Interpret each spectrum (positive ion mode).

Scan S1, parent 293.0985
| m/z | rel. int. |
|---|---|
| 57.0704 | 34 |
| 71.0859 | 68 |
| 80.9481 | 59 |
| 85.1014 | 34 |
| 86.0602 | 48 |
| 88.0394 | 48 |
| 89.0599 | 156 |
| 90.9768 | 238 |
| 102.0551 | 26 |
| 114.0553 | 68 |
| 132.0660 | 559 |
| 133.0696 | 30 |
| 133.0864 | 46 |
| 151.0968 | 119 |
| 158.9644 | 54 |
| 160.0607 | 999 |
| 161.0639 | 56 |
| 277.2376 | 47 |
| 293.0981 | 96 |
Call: Tentatively EDTA, O=C(O)CN(CCN(CC(=O)O)CC(=O)O)CC(=O)O (C10H16N2O8, [M+H]+). Confidence 0.63. RT = 6.1 min.
Assigned peaks: 293.0981 = precursor | 160.0607 = C6H10NO4+ | 151.0968 = C6H15O4+ | 133.0864 = C6H13O3+ | 132.0660 = C5H10NO3+ | 114.0553 = C5H8NO2+ | 89.0599 = C4H9O2+ | 88.0394 = C3H6NO2+ | 86.0602 = C4H8NO+ | 71.0859 = C5H11+
Candidates for C10H16N2O8 [M+H]+, with the chance of each: EDTA, O=C(O)CN(CCN(CC(=O)O)CC(=O)O)CC(=O)O: 0.63 | not listed: 0.37

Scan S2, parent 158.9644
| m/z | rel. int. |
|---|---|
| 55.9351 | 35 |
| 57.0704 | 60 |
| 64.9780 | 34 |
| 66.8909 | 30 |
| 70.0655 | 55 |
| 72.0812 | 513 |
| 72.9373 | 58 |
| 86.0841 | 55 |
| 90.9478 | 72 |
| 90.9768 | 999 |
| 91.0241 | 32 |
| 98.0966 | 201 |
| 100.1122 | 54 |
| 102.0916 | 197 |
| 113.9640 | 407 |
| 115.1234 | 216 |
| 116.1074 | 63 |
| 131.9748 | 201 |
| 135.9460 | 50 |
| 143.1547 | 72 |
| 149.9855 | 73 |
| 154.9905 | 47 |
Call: Reads as inorganic or metal-containing ion. This scan alone may not settle the call. Confidence 0.78. RT = 6.1 min

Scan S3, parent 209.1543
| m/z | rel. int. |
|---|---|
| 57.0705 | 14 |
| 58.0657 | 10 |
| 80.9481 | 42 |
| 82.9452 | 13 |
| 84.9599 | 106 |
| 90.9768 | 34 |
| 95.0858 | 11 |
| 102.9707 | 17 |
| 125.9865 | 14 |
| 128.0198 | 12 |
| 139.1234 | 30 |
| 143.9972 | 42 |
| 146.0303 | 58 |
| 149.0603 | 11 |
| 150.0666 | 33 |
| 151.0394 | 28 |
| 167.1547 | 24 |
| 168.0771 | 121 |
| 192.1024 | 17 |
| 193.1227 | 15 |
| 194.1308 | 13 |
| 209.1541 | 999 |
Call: Fragments with one fitting formula: 167.1547 C10H19N2+, 139.1234 C8H15N2+, 95.0858 C7H11+, 58.0657 C3H8N+, 57.0705 C4H9+. RT = 6.1 min

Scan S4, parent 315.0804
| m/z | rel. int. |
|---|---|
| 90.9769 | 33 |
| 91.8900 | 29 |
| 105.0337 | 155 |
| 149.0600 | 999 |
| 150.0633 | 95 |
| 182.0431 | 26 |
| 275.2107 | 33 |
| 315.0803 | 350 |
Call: Likely EDTA, O=C(O)CN(CCN(CC(=O)O)CC(=O)O)CC(=O)O (C10H16N2O8, [M+Na]+). Another ion of the same compound would help confirm this. Confidence 0.86. RT = 6.1 min.
Assigned peaks: 315.0803 = precursor | 149.0600 = C9H9O2+ | 105.0337 = C7H5O+

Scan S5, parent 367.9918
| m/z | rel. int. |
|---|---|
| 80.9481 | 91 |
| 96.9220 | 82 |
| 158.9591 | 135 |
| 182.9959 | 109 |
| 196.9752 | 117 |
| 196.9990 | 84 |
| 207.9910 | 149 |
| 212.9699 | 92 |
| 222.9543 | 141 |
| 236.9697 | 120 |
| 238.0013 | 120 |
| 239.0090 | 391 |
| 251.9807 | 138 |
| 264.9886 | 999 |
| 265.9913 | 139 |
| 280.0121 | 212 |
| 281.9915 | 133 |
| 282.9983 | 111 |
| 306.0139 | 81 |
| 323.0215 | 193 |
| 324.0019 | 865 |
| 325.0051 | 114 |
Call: Reads as metal adduct ion. Confidence 0.78. RT = 6.1 min

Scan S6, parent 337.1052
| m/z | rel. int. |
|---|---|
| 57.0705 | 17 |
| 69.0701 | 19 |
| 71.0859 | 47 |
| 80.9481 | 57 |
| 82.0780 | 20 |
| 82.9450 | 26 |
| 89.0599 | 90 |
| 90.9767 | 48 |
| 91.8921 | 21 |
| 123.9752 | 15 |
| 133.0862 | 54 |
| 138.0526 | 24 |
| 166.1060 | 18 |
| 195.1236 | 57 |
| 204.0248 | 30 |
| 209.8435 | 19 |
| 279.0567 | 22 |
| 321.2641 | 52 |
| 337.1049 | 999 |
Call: Best ion formula, uncertain: C18H18NaO5+. Another ion of the same compound would help confirm this. RT = 6.1 min

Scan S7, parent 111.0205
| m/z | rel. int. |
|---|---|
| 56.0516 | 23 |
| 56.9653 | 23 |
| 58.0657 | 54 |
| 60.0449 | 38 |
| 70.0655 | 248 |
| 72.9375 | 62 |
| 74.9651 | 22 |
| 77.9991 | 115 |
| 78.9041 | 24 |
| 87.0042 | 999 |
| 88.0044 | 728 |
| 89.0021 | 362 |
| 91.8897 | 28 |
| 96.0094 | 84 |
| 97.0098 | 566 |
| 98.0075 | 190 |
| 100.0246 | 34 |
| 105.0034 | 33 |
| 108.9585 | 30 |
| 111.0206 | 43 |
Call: Not annotated. RT = 6.1 min

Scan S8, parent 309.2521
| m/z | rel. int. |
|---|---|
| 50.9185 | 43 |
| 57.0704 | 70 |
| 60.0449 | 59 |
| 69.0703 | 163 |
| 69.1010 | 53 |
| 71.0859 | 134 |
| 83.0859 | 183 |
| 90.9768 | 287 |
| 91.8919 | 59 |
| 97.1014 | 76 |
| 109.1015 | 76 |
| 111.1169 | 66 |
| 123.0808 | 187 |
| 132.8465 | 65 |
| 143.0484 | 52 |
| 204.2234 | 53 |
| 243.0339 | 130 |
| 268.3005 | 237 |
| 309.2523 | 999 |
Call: Fragments with one fitting formula: 123.0808 C8H11O+, 111.1169 C8H15+, 109.1015 C8H13+, 97.1014 C7H13+, 83.0859 C6H11+, 71.0859 C5H11+, 69.0703 C5H9+, 60.0449 C2H6NO+, 57.0704 C4H9+. RT = 6.1 min

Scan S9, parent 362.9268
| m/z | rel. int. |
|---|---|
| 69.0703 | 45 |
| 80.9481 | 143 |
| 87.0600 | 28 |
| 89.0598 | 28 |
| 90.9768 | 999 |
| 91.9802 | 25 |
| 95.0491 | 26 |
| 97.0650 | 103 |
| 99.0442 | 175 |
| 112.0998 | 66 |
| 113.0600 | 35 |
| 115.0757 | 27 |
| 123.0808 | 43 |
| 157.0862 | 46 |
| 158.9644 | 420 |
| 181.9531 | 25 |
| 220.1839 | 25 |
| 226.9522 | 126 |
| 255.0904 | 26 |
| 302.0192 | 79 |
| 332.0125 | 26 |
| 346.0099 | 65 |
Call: Reads as inorganic or metal-containing ion. Confidence 0.80. RT = 6.1 min

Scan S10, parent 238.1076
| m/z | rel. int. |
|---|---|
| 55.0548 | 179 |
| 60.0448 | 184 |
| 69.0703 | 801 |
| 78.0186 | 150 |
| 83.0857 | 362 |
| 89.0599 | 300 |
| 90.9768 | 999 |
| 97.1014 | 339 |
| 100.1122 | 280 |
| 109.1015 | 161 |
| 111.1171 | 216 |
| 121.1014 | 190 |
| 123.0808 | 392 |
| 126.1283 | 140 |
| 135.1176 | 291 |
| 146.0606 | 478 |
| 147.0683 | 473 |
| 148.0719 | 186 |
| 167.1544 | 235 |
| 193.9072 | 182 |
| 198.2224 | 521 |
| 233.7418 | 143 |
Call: Fragments with one fitting formula: 135.1176 C10H15+, 123.0808 C8H11O+, 121.1014 C9H13+, 111.1171 C8H15+, 109.1015 C8H13+, 100.1122 C6H14N+, 97.1014 C7H13+, 89.0599 C4H9O2+, 83.0857 C6H11+, 69.0703 C5H9+, 60.0448 C2H6NO+, 55.0548 C4H7+. Commonly read as 89.0599 (polyethylene glycol unit), though other structures fit. RT = 6.2 min

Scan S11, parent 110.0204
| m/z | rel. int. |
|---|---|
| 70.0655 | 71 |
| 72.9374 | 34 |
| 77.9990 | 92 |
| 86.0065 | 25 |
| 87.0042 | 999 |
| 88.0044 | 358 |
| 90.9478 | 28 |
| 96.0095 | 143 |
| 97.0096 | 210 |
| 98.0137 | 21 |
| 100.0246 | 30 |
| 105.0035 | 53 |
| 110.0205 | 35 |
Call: Reads as magnesium adduct ion (MgC2H4N3O+). Confidence 0.91. RT = 6.2 min

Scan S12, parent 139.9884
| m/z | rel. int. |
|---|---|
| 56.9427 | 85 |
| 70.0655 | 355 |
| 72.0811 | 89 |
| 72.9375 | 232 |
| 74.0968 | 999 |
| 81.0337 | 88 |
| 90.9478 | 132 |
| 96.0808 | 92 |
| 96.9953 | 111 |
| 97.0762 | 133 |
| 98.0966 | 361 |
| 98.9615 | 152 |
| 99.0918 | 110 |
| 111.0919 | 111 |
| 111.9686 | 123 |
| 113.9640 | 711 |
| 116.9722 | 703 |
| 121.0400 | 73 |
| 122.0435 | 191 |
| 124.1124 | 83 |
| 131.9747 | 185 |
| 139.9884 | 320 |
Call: Reads as inorganic or metal-containing ion. This scan alone may not settle the call. Confidence 0.78. RT = 6.2 min

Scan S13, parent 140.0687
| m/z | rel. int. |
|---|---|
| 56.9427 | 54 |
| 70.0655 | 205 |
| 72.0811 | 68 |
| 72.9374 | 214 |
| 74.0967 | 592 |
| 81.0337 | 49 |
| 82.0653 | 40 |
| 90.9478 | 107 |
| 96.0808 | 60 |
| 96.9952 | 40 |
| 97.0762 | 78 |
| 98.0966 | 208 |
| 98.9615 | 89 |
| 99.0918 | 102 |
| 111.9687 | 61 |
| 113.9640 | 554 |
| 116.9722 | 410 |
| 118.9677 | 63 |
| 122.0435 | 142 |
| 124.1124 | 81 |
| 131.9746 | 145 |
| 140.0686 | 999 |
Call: Fragments with one fitting formula: 96.0808 C6H10N+, 72.0811 C4H10N+, 70.0655 C4H8N+. Commonly read as 70.0655 (proline immonium), though other structures fit. RT = 6.2 min

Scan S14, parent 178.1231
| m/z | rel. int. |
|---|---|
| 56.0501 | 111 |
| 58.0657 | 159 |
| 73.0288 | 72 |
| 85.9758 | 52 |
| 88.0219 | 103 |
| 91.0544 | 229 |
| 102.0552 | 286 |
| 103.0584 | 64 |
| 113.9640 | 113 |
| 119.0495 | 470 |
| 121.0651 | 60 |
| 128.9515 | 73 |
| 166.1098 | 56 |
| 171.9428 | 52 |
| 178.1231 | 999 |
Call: The ion is C11H16NO+. This scan alone may not settle the call. Confidence 0.98. RT = 6.2 min.
Assigned peaks: 178.1231 = precursor | 121.0651 = C8H9O+ (C3H7N lost) | 119.0495 = C8H7O+ (C3H9N lost) | 91.0544 = C7H7+ (C4H9NO lost) | 58.0657 = C3H8N+ | 56.0501 = C3H6N+
Candidates for C11H16NO [M]+, with the chance of each: trimethyl(phenacyl)azanium, C[N+](C)(C)CC(=O)c1ccccc1: 0.23 | (2-formylphenyl)methyl-trimethylazanium, C[N+](C)(C)Cc1ccccc1C=O: 0.18 | (3-formylphenyl)methyl-trimethylazanium, C[N+](C)(C)Cc1cccc(C=O)c1: 0.12 | [(E)-2-(4-hydroxyphenyl)ethenyl]-trimethylazanium, C[N+](C)(C)C=Cc1ccc(O)cc1: 0.11 | (4-formylphenyl)methyl-trimethylazanium, C[N+](C)(C)Cc1ccc(C=O)cc1: 0.04 | not listed: 0.32

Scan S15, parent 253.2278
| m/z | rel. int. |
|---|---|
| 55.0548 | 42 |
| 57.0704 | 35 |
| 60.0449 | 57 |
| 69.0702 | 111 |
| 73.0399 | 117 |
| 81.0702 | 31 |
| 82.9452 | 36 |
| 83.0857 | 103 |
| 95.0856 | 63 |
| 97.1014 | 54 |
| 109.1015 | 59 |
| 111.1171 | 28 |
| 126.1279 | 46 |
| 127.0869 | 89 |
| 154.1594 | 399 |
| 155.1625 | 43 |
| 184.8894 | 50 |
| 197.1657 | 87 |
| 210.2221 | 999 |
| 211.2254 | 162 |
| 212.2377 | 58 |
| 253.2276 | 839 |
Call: Best ion formula, uncertain: C15H29N2O+. Confidence 0.68. RT = 6.2 min.
Assigned peaks: 253.2276 = precursor | 210.2221 = C14H28N+ (HNCO lost) | 197.1657 = C11H21N2O+ (C4H8 lost) | 154.1594 = C10H20N+ (C5H9NO lost) | 127.0869 = C6H11N2O+ | 126.1279 = C8H16N+ | 109.1015 = C8H13+ | 97.1014 = C7H13+ | 95.0856 = C7H11+ | 83.0857 = C6H11+ | 73.0399 = C2H5N2O+ | 69.0702 = C5H9+ | 60.0449 = C2H6NO+ | 55.0548 = C4H7+

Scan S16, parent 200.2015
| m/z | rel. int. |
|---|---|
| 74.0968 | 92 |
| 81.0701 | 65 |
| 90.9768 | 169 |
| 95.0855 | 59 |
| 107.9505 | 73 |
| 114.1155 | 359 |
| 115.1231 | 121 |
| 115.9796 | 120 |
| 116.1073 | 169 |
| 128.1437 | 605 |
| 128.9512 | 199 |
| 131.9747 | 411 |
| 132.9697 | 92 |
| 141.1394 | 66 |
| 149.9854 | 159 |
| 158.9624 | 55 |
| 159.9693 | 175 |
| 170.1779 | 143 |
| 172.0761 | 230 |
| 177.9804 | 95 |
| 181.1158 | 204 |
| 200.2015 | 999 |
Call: The ion is C12H26NO+. This scan alone may not settle the call. Some main peaks are unassigned, so the spectrum may be mixed. RT = 6.3 min

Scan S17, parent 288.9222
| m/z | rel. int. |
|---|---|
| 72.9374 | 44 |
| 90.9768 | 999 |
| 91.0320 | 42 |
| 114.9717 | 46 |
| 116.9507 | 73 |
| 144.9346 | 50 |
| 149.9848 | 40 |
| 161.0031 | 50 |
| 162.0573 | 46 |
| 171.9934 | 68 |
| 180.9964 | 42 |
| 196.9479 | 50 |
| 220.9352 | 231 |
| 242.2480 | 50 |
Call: Reads as inorganic or metal-containing ion. Confidence 0.65. RT = 6.3 min

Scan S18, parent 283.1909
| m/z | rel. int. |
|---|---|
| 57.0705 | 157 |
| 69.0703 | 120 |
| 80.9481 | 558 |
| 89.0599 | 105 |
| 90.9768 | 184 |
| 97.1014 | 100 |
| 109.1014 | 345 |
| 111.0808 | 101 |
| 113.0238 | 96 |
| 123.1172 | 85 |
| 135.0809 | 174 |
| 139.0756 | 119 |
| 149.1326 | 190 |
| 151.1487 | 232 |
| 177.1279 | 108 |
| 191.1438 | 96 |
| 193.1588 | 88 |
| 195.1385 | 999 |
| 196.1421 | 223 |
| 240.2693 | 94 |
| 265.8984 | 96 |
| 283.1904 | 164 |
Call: Ion C16H27O4+, likely [M+H]+ of C16H26O4; structure open. Confidence 0.84. RT = 6.3 min.
Assigned peaks: 283.1904 = precursor | 195.1385 = C12H19O2+ (C4H8O2 lost) | 193.1588 = C13H21O+ (C3H6O3 lost) | 191.1438 = C13H19O+ (C3H8O3 lost) | 177.1279 = C12H17O+ | 151.1487 = C11H19+ | 149.1326 = C11H17+ | 139.0756 = C8H11O2+ | 135.0809 = C9H11O+ | 123.1172 = C9H15+ | 113.0238 = C5H5O3+ | 111.0808 = C7H11O+ | 109.1014 = C8H13+ | 97.1014 = C7H13+ | 69.0703 = C5H9+ | 57.0705 = C4H9+

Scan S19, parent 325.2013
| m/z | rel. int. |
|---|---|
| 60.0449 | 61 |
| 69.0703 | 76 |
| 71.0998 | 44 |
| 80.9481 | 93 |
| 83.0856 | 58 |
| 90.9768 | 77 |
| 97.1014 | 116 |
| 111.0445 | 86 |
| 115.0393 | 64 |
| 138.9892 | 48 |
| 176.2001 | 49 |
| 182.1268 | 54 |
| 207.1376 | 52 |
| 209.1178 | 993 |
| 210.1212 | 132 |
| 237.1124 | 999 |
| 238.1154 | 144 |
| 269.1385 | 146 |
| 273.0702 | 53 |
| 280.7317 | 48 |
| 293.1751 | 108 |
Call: Ion C18H29O5+, likely [M+H]+ of C18H28O5; structure open. This scan alone may not settle the call. Confidence 0.71. RT = 6.3 min.
Assigned peaks: 293.1751 = C17H25O4+ (CH4O lost) | 269.1385 = C14H21O5+ (C4H8 lost) | 237.1124 = C13H17O4+ (C5H12O lost) | 209.1178 = C12H17O3+ | 207.1376 = C13H19O2+ | 115.0393 = C5H7O3+ | 111.0445 = C6H7O2+ | 97.1014 = C7H13+ | 83.0856 = C6H11+ | 69.0703 = C5H9+

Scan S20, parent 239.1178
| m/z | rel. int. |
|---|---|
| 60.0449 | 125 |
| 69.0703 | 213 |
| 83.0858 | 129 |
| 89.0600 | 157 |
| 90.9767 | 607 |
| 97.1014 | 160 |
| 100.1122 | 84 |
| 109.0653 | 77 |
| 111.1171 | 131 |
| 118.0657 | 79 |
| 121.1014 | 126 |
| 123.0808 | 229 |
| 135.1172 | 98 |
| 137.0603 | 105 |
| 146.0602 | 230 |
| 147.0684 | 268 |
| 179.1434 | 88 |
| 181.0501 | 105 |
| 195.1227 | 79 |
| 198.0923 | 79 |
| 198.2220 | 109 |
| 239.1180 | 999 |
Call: Best ion formula, uncertain: C15H15N2O+. The call may need more than this one scan. RT = 6.3 min

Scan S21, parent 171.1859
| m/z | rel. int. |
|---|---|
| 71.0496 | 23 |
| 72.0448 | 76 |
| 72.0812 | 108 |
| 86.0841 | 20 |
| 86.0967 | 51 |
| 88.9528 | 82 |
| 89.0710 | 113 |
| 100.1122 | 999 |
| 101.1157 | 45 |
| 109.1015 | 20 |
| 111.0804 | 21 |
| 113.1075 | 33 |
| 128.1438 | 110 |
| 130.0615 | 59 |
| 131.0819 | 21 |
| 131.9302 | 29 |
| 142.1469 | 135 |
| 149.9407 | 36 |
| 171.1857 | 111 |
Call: Ion C10H23N2+, likely [M+H]+ of C10H22N2; structure open. Confidence 0.89. RT = 6.4 min.
Assigned peaks: 171.1857 = precursor | 128.1438 = C8H18N+ (C2H5N lost) | 100.1122 = C6H14N+ (C4H9N lost) | 86.0967 = C5H12N+ (C5H11N lost) | 72.0812 = C4H10N+ (C6H13N lost)

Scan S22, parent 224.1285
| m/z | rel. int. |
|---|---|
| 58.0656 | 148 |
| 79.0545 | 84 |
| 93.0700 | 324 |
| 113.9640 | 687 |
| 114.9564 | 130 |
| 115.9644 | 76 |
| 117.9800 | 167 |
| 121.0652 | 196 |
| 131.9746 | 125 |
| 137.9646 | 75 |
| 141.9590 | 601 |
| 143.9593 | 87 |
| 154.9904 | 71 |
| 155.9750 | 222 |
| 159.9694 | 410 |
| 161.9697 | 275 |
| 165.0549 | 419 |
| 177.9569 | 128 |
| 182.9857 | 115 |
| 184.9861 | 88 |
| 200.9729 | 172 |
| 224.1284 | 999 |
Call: The ion is C12H18NO3+. This scan alone may not settle the call. Some main peaks are unassigned, so the spectrum may be mixed. RT = 6.4 min

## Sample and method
Source: Rattus norvegicus
Mass spectrometer: Q Exactive
Run details: time: baseline; sex: female
Title: Nicotine Feeding Response Metabolomics
Repository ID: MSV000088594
